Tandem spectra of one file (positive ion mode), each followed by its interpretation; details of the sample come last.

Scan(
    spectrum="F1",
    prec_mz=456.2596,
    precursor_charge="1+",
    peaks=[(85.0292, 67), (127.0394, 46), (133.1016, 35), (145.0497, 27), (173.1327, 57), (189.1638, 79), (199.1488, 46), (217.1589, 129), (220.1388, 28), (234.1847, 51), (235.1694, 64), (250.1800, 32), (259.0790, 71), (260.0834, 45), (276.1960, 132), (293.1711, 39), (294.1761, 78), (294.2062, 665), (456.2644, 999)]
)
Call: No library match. Formula: undetermined. Mass differences fit C6H12O6 to 276.1960. Fragments with one fitting formula: 173.1327 C13H17+, 133.1016 C10H13+, 85.0292 C4H5O2+. It comes off at 5.0 min.

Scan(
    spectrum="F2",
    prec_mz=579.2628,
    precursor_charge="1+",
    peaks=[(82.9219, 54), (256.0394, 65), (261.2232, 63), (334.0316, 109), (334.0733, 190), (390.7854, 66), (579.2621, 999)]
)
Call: Composition C24H44NaO14+; not identified further. This ion alone may not settle the call. It comes off at 5.2 min.

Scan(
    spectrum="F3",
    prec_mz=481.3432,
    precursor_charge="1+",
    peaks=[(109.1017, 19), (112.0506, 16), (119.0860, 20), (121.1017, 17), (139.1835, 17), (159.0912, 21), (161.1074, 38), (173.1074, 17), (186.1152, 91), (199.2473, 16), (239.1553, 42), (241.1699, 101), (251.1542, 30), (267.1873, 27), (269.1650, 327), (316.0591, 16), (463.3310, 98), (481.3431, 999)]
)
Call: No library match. Formula: undetermined. Fragments with one fitting formula: 173.1074 C11H13N2+, 161.1074 C10H13N2+, 121.1017 C9H13+, 119.0860 C9H11+, 109.1017 C8H13+. It comes off at 5.4 min.

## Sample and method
Organism: Nicotiana tabacum
Acquired on: Orbitrap Fusion
Sample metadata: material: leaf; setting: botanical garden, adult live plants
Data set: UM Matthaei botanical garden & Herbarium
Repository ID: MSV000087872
